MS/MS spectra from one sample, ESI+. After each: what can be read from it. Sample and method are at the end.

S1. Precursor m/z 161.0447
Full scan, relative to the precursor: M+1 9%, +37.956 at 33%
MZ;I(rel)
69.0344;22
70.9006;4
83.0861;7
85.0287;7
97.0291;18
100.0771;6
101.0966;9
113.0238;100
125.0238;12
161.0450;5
Tentative composition C6H9O5+. Estimated probability 0.88. It comes off at 4.3 min. Collision energy 30.
Ranked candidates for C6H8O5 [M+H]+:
  0.13 2-(1,2-dihydroxyethyl)-4-hydroxy-2H-furan-5-one, O=C1OC(C(O)CO)C=C1O
  0.05 2-[(1S)-1,2-dihydroxyethyl]-3-hydroxy-2H-furan-5-one, O=C1C=C(O)C(C(O)CO)O1
  0.82 other
Fragment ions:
  161.0450: precursor
  125.0238: C6H5O3+ (loss of 2 H2O)
  113.0238: C5H5O3+ (loss of CH4O2)
  97.0291: C5H5O2+ (loss of CH2O2 + H2O)
  85.0287: C4H5O2+ (loss of C2H4O3)
  69.0344: C4H5O+ (loss of C2H4O4)

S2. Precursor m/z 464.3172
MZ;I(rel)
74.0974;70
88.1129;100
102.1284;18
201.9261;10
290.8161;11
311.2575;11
Fragments with one fitting formula: 102.1284 C6H16N+, 88.1129 C5H14N+, 74.0974 C4H12N+. No confident formula. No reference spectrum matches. The spectrum may be mixed. It comes off at 4.5 min. Collision energy 30.

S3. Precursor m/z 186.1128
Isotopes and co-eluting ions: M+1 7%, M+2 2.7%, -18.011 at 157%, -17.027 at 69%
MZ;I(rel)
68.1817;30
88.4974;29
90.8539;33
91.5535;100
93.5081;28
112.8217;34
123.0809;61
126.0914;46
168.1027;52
The ion is C9H16NO3+. Some main peaks are unassigned, so the spectrum may be mixed. It comes off at 4.5 min. Collision energy 30.

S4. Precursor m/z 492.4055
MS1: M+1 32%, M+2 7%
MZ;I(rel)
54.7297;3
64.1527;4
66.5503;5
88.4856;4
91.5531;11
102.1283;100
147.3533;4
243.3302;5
Tentative composition C30H54NO4+. A better scan would help confirm this. Estimated probability 0.76. It comes off at 4.7 min. Collision energy 30.
Fragment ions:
  102.1283: C6H16N+

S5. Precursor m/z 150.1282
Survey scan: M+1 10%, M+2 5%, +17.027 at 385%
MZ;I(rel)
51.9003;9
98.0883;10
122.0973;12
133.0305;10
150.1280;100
Tentative composition C10H16N+. It comes off at 4.8 min. Collision energy 30.

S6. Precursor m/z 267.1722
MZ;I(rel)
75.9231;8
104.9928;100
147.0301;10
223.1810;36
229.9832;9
Tentative composition C12H28O4P+. Some main peaks are unassigned, so the spectrum may be mixed. The spectrum may be mixed. It comes off at 4.9 min. Collision energy 30.

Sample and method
Species: Homo sapiens
Acquired on: Thermo Q Exactive Orbitrap
Study design: Untargeted lipidomics of whole blood from patients with maple syrup urine disease (MSUD), MSUD patients after liver transplantation, and healthy controls. The study asks how blood lipid profiles differ between these groups.
Extract: methanol
Method: reversed-phase C18, positive mode
Clinical group: healthy control
Material: whole blood
Run details: disease state: Healthy control
Data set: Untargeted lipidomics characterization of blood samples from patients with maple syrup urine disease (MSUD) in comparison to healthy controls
